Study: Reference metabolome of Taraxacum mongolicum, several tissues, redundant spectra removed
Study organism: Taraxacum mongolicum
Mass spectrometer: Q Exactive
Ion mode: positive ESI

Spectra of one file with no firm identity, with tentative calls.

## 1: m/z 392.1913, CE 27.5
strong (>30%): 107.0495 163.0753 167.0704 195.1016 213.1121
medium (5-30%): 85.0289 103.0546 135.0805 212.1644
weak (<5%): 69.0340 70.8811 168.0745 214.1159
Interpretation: [M+NH4]+ of C17H26O9; a weak lead is Dihydrosyringin, COc1cc(CCCO)cc(OC)c1OC1OC(CO)C(O)C(O)C1O or something close to it.
Structure candidates for C17H26O9 [M+NH4]+, most likely first: Dihydrosyringin, COc1cc(CCCO)cc(OC)c1OC1OC(CO)C(O)C(O)C1O 59%; something else 41%
Peaks: 213.1121 C11H17O4+; 212.1644 C12H22NO2+; 195.1016 C11H15O3+; 167.0704 C9H11O3+; 163.0753 C10H11O2+; 135.0805 C9H11O+; 107.0495 C7H7O+; 103.0546 C8H7+; 85.0289 C4H5O2+

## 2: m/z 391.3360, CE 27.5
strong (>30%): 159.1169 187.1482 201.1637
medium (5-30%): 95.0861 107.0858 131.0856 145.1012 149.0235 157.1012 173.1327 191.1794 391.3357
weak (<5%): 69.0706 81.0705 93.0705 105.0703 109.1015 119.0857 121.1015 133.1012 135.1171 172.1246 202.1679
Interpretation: Ion formula probably C29H43+.
Peaks: 391.3357 C29H43+ precursor; 201.1637 C15H21+; 191.1794 C14H23+; 187.1482 C14H19+; 173.1327 C13H17+; 159.1169 C12H15+; 157.1012 C12H13+; 145.1012 C11H13+; 133.1012 C10H13+; 131.0856 C10H11+; 119.0857 C9H11+; 109.1015 C8H13+; 107.0858 C8H11+; 105.0703 C8H9+; 95.0861 C7H11+; 93.0705 C7H9+; 81.0705 C6H9+

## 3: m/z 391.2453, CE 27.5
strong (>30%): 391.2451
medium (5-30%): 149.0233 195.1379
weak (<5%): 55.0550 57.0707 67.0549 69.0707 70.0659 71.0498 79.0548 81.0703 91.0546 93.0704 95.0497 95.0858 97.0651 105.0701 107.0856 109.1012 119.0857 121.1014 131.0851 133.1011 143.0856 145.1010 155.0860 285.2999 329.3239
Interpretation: Fragments with one fitting formula: 155.0860 C12H11+, 149.0233 C8H5O3+, 145.1010 C11H13+, 143.0856 C11H11+, 133.1011 C10H13+, 121.1014 C9H13+, 119.0857 C9H11+, 109.1012 C8H13+, 107.0856 C8H11+, 105.0701 C8H9+, 97.0651 C6H9O+, 95.0858 C7H11+, 95.0497 C6H7O+, 93.0704 C7H9+, 91.0546 C7H7+, 81.0703 C6H9+, 79.0548 C6H7+, 71.0498 C4H7O+. Commonly read as 149.0233 (phthalate), 91.0546 (benzyl or tropylium), though other structures fit.

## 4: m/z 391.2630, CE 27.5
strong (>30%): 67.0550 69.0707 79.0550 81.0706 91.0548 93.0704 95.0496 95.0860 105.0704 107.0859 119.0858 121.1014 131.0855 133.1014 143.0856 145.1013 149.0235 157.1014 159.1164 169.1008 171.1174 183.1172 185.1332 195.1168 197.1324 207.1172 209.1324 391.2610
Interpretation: Fragments with one fitting formula: 171.1174 C13H15+, 157.1014 C12H13+, 145.1013 C11H13+, 143.0856 C11H11+, 133.1014 C10H13+, 131.0855 C10H11+, 121.1014 C9H13+, 119.0858 C9H11+, 107.0859 C8H11+, 105.0704 C8H9+, 95.0860 C7H11+, 95.0496 C6H7O+, 93.0704 C7H9+, 91.0548 C7H7+. Commonly read as 91.0548 (benzyl or tropylium), though other structures fit.

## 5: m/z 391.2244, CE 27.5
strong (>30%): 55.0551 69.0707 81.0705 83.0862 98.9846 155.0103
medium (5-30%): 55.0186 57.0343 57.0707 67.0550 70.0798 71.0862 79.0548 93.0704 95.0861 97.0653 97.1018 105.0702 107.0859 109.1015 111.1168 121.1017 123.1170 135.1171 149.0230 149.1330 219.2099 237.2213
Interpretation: Ion formula probably C19H36O6P+.
Peaks: 237.2213 C16H29O+; 155.0103 C3H8O5P+; 149.1330 C11H17+; 149.0230 C8H5O3+; 135.1171 C10H15+; 123.1170 C9H15+; 121.1017 C9H13+; 111.1168 C8H15+; 109.1015 C8H13+; 107.0859 C8H11+; 105.0702 C8H9+; 98.9846 H4O4P+; 97.1018 C7H13+; 97.0653 C6H9O+; 95.0861 C7H11+; 93.0704 C7H9+; 83.0862 C6H11+; 81.0705 C6H9+; 79.0548 C6H7+; 71.0862 C5H11+; 69.0707 C5H9+; 67.0550 C5H7+; 57.0707 C4H9+; 57.0343 C3H5O+; 55.0551 C4H7+; 55.0186 C3H3O+

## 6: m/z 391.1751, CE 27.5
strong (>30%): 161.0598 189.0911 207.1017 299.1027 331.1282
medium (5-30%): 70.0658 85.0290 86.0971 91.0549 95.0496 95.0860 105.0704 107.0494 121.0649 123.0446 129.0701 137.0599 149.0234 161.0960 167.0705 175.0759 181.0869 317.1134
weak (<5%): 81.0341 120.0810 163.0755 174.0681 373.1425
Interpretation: Fragments with one fitting formula: 161.0960 C11H13O+, 149.0234 C8H5O3+, 137.0599 C8H9O2+, 129.0701 C10H9+, 123.0446 C7H7O2+, 121.0649 C8H9O+, 107.0494 C7H7O+, 105.0704 C8H9+, 95.0860 C7H11+, 95.0496 C6H7O+, 86.0971 C5H12N+, 85.0290 C4H5O2+. Commonly read as 149.0234 (phthalate), though other structures fit.

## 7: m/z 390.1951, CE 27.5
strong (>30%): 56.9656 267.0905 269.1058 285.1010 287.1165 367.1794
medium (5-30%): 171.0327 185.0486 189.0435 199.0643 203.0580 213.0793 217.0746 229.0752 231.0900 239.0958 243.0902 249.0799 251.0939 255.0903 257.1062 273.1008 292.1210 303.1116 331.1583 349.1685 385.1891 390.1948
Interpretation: Likely metal adduct ion.

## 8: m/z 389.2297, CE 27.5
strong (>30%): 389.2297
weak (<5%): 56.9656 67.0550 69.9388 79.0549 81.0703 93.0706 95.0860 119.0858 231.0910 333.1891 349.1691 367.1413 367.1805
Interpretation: Ion formula probably C21H34NaO5+. The call may need more than this one scan.

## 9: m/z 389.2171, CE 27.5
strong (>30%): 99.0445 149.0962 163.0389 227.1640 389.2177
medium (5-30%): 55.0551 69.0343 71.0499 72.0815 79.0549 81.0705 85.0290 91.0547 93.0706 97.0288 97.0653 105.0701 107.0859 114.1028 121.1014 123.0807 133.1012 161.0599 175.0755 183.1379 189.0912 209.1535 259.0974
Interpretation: Mass differences fit C6H10O5 to 227.1640, C6H12O6 to 209.1535. Fragments with one fitting formula: 149.0962 C10H13O+, 133.1012 C10H13+, 123.0807 C8H11O+, 121.1014 C9H13+, 114.1028 C5H12N3+, 107.0859 C8H11+, 105.0701 C8H9+, 99.0445 C5H7O2+, 97.0653 C6H9O+, 97.0288 C5H5O2+, 91.0547 C7H7+, 85.0290 C4H5O2+, 81.0705 C6H9+, 79.0549 C6H7+. Commonly read as 91.0547 (benzyl or tropylium), though other structures fit.

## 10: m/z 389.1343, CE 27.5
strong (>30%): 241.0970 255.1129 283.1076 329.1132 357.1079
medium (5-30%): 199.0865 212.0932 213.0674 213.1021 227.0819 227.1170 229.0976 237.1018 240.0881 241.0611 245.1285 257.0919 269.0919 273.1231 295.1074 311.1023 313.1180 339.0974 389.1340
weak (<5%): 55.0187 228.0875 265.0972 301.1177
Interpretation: C19H21N2O7+; most likely C19H20N2O7 as [M+H]+. No structure assigned.
Peaks: 389.1340 C19H21N2O7+ precursor; 357.1079 C18H17N2O6+; 339.0974 C18H15N2O5+; 329.1132 C17H17N2O5+; 295.1074 C17H15N2O3+; 283.1076 C16H15N2O3+; 273.1231 C15H17N2O3+; 269.0919 C15H13N2O3+; 265.0972 C16H13N2O2+; 257.0919 C14H13N2O3+; 255.1129 C15H15N2O2+; 245.1285 C14H17N2O2+; 241.0970 C14H13N2O2+; 241.0611 C13H9N2O3+; 240.0881 C11H14NO5+; 237.1018 C15H13N2O+; 229.0976 C13H13N2O2+; 227.0819 C13H11N2O2+; 213.1021 C13H13N2O+; 212.0932 C10H14NO4+; 199.0865 C12H11N2O+; 55.0187 C3H3O+

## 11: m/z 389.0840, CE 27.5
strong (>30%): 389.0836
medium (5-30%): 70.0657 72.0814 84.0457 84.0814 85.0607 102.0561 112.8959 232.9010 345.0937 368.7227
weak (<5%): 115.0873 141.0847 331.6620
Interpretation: Formula candidates: C15H21N2O6S2+, score 0.10. Fragments with one fitting formula: 115.0873 C5H11N2O+, 84.0814 C5H10N+, 72.0814 C4H10N+, 70.0657 C4H8N+. Commonly read as 84.0814 (lysine or pipecolate immonium), 70.0657 (proline immonium), though other structures fit.

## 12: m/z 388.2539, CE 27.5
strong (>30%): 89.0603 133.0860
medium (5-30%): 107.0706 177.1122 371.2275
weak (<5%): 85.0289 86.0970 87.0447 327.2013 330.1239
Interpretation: Likely Octaethylene glycol, OCCOCCOCCOCCOCCOCCOCCOCCO (C16H34O9, [M+NH4]+).
Structure candidates for C16H34O9 [M+NH4]+, most likely first: Octaethylene glycol, OCCOCCOCCOCCOCCOCCOCCOCCO 88%; something else 12%
Peaks: 371.2275 C16H35O9+; 177.1122 C8H17O4+ from *CCOCCOCCOCCO; 133.0860 C6H13O3+ from *CCOCCOCCO; 107.0706 C4H11O3+ from *OCCOCCO; 89.0603 C4H9O2+ from *CCOCCO

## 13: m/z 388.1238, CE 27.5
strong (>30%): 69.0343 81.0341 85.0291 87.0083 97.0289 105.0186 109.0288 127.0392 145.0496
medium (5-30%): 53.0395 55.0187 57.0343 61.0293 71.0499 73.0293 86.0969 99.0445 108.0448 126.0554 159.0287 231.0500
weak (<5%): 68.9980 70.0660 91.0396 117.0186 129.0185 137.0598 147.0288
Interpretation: C16H22NO10+; most likely C16H18O10 as [M+NH4]+. No structure assigned.
Structure candidates for C16H18O10 [M+NH4]+, most likely first: O=C(O)CC(=O)OCC1OC(OC(=O)c2ccccc2)C(O)C(O)C1O (in silico) 15%; O=Cc1ccccc1OC1OC(COC(=O)CC(=O)O)C(O)C(O)C1O (in silico) 3%; something else 82%
Peaks: 231.0500 C9H11O7+; 159.0287 C6H7O5+; 147.0288 C5H7O5+; 145.0496 C6H9O4+; 137.0598 C8H9O2+; 129.0185 C5H5O4+; 127.0392 C6H7O3+; 117.0186 C4H5O4+; 109.0288 C6H5O2+; 105.0186 C3H5O4+; 99.0445 C5H7O2+; 97.0289 C5H5O2+; 91.0396 C3H7O3+; 87.0083 C3H3O3+; 85.0291 C4H5O2+; 81.0341 C5H5O+; 73.0293 C3H5O2+; 71.0499 C4H7O+; 69.0343 C4H5O+; 68.9980 C3HO2+; 61.0293 C2H5O2+; 57.0343 C3H5O+; 55.0187 C3H3O+; 53.0395 C4H5+

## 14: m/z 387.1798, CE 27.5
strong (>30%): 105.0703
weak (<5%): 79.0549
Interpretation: Tentatively Cc1ccc(C2OC3COC(c4ccc(C)cc4)OC3C(C(O)CO)O2)cc1 (C22H26O6, [M+H]+).
Structure candidates for C22H26O6 [M+H]+, most likely first: Cc1ccc(C2OC3COC(c4ccc(C)cc4)OC3C(C(O)CO)O2)cc1 59%; something else 41%
Peaks: 105.0703 C8H9+; 79.0549 C6H7+

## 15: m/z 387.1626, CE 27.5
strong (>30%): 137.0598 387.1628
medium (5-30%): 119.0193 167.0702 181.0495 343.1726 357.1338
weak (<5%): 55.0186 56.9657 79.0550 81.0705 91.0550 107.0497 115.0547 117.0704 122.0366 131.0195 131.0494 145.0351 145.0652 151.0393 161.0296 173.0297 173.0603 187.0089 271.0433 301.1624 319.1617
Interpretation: Formula candidates: C22H27O4S+, score 0.30; C16H28NaO9+, score 0.19. Mass differences fit CO2 to 343.1726.

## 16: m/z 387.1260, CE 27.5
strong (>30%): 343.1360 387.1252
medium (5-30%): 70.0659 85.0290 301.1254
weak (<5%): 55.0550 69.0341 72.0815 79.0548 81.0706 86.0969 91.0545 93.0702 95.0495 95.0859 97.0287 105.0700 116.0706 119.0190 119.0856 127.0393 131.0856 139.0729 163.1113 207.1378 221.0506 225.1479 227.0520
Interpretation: Mass differences fit CO2 to 343.1360, C3H2O3 to 301.1254. Fragments with one fitting formula: 119.0856 C9H11+, 116.0706 C5H10NO2+, 105.0700 C8H9+, 97.0287 C5H5O2+, 93.0702 C7H9+, 91.0545 C7H7+, 86.0969 C5H12N+, 85.0290 C4H5O2+, 69.0341 C4H5O+.

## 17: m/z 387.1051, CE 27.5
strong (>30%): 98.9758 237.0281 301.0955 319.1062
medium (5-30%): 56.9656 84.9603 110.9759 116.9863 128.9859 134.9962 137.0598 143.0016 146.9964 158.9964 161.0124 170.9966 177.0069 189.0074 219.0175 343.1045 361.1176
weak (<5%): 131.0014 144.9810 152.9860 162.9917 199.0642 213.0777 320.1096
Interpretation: Likely calcium adduct ion: CaC12H24N2O8Na+.

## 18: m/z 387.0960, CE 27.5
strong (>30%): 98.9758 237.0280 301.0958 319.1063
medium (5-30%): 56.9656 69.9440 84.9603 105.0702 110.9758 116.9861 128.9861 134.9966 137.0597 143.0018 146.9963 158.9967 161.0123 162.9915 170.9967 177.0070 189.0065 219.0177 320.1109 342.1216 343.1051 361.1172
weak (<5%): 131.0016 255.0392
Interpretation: Mass differences fit C3H2O3 to 301.0958. Fragments with one fitting formula: 105.0702 C8H9+.

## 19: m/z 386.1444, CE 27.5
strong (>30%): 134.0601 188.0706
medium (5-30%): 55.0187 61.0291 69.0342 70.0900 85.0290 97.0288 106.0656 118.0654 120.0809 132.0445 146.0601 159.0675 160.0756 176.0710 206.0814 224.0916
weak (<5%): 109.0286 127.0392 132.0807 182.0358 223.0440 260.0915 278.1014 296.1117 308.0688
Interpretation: C17H24NO9+; most likely C17H23NO9 as [M+H]+. No structure assigned.
Peaks: 224.0916 C11H14NO4+; 206.0814 C11H12NO3+; 188.0706 C11H10NO2+; 176.0710 C10H10NO2+; 160.0756 C10H10NO+; 146.0601 C9H8NO+; 134.0601 C8H8NO+; 132.0807 C9H10N+; 132.0445 C8H6NO+; 120.0809 C8H10N+; 118.0654 C8H8N+; 106.0656 C7H8N+; 97.0288 C5H5O2+; 85.0290 C4H5O2+; 69.0342 C4H5O+; 61.0291 C2H5O2+; 55.0187 C3H3O+
